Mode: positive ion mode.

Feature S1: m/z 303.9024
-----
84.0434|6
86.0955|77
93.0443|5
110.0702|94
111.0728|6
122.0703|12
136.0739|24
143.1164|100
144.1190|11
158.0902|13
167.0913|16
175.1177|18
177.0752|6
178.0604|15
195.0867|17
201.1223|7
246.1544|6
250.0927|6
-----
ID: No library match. Formula: undetermined. Low-mass fragments fit 86.0955 C5H12N+, 84.0434 C4H6NO+. Often a marker: 86.0955 (leucine or isoleucine immonium); isomers are possible. Elutes at 176 s.

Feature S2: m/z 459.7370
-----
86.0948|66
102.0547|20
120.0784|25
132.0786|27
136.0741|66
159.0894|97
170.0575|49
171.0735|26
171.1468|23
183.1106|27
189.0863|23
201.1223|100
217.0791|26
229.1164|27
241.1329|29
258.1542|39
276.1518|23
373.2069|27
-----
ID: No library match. Formula: undetermined. Low-mass fragments fit 102.0547 C4H8NO2+, 86.0948 C5H12N+. Often a marker: 86.0948 (leucine or isoleucine immonium); isomers are possible. Elutes at 179 s.

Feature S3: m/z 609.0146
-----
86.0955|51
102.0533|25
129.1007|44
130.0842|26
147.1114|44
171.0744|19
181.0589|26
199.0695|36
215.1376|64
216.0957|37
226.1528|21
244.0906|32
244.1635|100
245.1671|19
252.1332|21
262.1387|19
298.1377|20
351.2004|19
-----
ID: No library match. Formula: undetermined. Low-mass fragments fit 147.1114 C6H15N2O2+, 102.0533 C4H8NO2+, 86.0955 C5H12N+. Often a marker: 86.0955 (leucine or isoleucine immonium); isomers are possible. Elutes at 181 s.

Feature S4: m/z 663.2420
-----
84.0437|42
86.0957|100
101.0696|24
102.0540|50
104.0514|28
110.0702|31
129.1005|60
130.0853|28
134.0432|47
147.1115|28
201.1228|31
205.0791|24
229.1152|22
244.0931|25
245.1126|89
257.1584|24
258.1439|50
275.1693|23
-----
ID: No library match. Formula: undetermined. Low-mass fragments fit 147.1115 C6H15N2O2+, 102.0540 C4H8NO2+, 101.0696 C4H9N2O+, 86.0957 C5H12N+, 84.0437 C4H6NO+. Often a marker: 86.0957 (leucine or isoleucine immonium), 84.0437 (glutamate or glutamine fragment); isomers are possible. Elutes at 188 s.

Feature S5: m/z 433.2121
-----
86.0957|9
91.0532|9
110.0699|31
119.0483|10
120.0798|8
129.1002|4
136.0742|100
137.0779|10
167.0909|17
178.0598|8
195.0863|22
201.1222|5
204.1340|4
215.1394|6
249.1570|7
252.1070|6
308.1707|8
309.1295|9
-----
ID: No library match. Formula: undetermined. Low-mass fragments fit 110.0699 C5H8N3+, 91.0532 C7H7+, 86.0957 C5H12N+. Often a marker: 110.0699 (histidine immonium); isomers are possible. Elutes at 174 s.

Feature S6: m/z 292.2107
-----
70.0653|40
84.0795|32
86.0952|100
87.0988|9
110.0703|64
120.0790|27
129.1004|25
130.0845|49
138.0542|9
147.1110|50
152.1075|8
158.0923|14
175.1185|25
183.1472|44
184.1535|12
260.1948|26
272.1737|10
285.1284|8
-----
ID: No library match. Formula: undetermined. Low-mass fragments fit 86.0952 C5H12N+, 84.0795 C5H10N+, 70.0653 C4H8N+. Often a marker: 86.0952 (leucine or isoleucine immonium), 84.0795 (lysine or pipecolate immonium), 70.0653 (proline immonium); isomers are possible. Elutes at 174 s.

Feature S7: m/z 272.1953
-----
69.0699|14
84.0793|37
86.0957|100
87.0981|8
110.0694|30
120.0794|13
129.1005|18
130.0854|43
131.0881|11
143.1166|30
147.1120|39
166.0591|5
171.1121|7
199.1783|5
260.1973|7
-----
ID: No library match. Formula candidates: C13H26N3O3+ (79% of fragment height). Low-mass fragments fit 86.0957 C5H12N+, 84.0793 C5H10N+, 69.0699 C5H9+. Often a marker: 86.0957 (leucine or isoleucine immonium), 84.0793 (lysine or pipecolate immonium); isomers are possible. Elutes at 176 s.

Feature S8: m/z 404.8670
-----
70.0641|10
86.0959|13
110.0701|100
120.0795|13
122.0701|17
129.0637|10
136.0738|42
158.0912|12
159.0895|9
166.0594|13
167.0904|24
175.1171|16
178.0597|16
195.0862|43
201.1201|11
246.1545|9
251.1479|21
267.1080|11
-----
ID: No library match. Formula: undetermined. Low-mass fragments fit 86.0959 C5H12N+, 70.0641 C4H8N+. Elutes at 179 s.

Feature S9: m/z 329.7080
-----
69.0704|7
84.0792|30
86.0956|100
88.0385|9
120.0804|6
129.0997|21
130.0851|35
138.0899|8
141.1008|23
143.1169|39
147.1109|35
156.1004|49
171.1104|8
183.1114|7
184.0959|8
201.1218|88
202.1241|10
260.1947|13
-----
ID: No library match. Formula: undetermined. Low-mass fragments fit 88.0385 C3H6NO2+, 86.0956 C5H12N+, 84.0792 C5H10N+, 69.0704 C5H9+. Often a marker: 86.0956 (leucine or isoleucine immonium), 84.0792 (lysine or pipecolate immonium); isomers are possible. Elutes at 188 s.

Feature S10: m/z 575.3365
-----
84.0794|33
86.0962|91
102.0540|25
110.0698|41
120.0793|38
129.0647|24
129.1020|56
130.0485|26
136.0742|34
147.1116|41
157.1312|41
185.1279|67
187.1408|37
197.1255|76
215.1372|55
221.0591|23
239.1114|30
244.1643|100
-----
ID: C25H47N6O9+; most likely C25H46N6O9 as [M+H]+. No structure assigned. This scan alone may not settle the call. Elutes at 180 s.
Chance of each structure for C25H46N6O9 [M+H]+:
  CC(C)CC(NC(=O)C(C)N)C(=O)NC(C(=O)NC(CO)C(=O)NC(CO)C(=O)NC(C(=O)O)C(C)C)C(C)C (in silico): 0.12
  other: 0.88
Assigned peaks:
  244.1643 C11H22N3O3+
  221.0591 C15H9O2+
  215.1372 C10H19N2O3+
  197.1255 C8H15N5O+•
  185.1279 C9H17N2O2+
  147.1116 C6H15N2O2+
  136.0742 C8H10NO+
  130.0485 C5H8NO3+
  129.1020 C6H13N2O+
  129.0647 C5H9N2O2+
  110.0698 C5H8N3+
  102.0540 C4H8NO2+
  86.0962 C5H12N+
  84.0794 C5H10N+

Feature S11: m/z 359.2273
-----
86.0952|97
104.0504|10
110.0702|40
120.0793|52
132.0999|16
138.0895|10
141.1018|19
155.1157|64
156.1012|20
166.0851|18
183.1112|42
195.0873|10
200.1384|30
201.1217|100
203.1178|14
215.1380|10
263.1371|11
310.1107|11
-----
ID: [M+H]+ of C16H30N4O5; a weak lead is Asn-Ile-Leu, CCC(C)C(NC(=O)C(N)CC(N)=O)C(=O)NC(CC(C)C)C(=O)O or something close to it. Elutes at 181 s.
Assigned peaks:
  263.1371 C14H19N2O3+ loss of C2H12N2O2
  215.1380 C10H19N2O3+ loss of C6H12N2O2
  201.1217 C9H17N2O3+ loss of C7H14N2O2
  200.1384 C9H18N3O2+ loss of C7H13NO3
  183.1112 C9H15N2O2+ loss of C7H16N2O3
  166.0851 C9H12NO2+ loss of C7H19N3O3
  156.1012 C8H14NO2+
  155.1157 C8H15N2O+
  141.1018 C7H13N2O+
  138.0895 C8H12NO+
  110.0702 C5H8N3+
  86.0952 C5H12N+

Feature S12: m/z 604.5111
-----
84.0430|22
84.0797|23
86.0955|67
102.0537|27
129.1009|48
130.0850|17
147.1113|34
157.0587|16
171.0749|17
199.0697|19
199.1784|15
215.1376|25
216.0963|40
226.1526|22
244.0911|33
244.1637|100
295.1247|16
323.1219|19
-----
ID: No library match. Formula: undetermined. Low-mass fragments fit 147.1113 C6H15N2O2+, 102.0537 C4H8NO2+, 86.0955 C5H12N+, 84.0797 C5H10N+. Often a marker: 86.0955 (leucine or isoleucine immonium), 84.0797 (lysine or pipecolate immonium); isomers are possible. Elutes at 182 s.

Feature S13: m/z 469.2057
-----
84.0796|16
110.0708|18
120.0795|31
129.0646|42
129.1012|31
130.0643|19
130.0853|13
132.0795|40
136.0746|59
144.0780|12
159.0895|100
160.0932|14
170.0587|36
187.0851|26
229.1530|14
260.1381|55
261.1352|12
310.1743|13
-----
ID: [M+H]+ of C24H28N4O6; a weak lead is CC(O)C(N)C(=O)NC(Cc1c[nH]c2ccccc12)C(=O)NC(Cc1ccc(O)cc1)C(=O)O or something close to it. Elutes at 185 s.
Chance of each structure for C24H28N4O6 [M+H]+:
  CC(O)C(N)C(=O)NC(Cc1c[nH]c2ccccc12)C(=O)NC(Cc1ccc(O)cc1)C(=O)O: 0.65
  other: 0.35
Assigned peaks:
  310.1743 C15H24N3O4+ loss of C9H5NO2
  261.1352 C18H17N2+
  260.1381 C14H18N3O2+
  229.1530 C11H21N2O3+
  187.0851 C11H11N2O+
  170.0587 C11H8NO+
  159.0895 C10H11N2+
  136.0746 C8H10NO+
  132.0795 C9H10N+
  130.0853 C6H12NO2+
  130.0643 C9H8N+
  129.1012 C6H13N2O+
  129.0646 C5H9N2O2+
  110.0708 C5H8N3+
  84.0796 C5H10N+

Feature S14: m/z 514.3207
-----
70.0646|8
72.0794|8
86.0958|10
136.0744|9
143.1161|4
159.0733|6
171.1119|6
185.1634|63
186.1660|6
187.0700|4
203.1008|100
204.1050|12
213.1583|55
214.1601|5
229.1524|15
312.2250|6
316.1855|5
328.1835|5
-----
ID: Ion formula probably C24H44N5O7+. Elutes at 173 s.
Assigned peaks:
  328.1835 C15H26N3O5+ loss of C9H18N2O2
  316.1855 C14H26N3O5+ loss of C10H18N2O2
  312.2250 C16H30N3O3+
  229.1524 C11H21N2O3+
  213.1583 C11H21N2O2+
  203.1008 C8H15N2O4+
  187.0700 C7H11N2O4+
  185.1634 C10H21N2O+
  171.1119 C8H15N2O2+
  143.1161 C7H15N2O+
  136.0744 C8H10NO+
  86.0958 C5H12N+
  72.0794 C4H10N+
  70.0646 C4H8N+

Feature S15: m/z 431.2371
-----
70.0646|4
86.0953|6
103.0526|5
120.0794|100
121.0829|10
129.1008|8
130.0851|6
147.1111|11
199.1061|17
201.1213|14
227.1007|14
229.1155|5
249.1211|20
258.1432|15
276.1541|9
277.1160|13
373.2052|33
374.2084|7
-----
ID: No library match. Formula candidates: C19H32N6NaO4+ (96% of fragment height). Low-mass fragments fit 147.1111 C6H15N2O2+, 86.0953 C5H12N+. Elutes at 187 s.

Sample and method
Organism or sample type: Mus musculus
Mass spectrometer: maXis
Study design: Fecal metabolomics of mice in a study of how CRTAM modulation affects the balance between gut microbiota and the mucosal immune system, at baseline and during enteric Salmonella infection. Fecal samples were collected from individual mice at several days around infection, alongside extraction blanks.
Material: feces
Treatment: Salmonella infection
Extract: 50% methanol
Sex: female
Method: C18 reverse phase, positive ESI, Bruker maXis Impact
Time: day 15
Health: unhealthy (Salmonella infected)
Project: SEED - Mouse Fecal Samples
Keywords: mouse, fecal, CMI, SEED
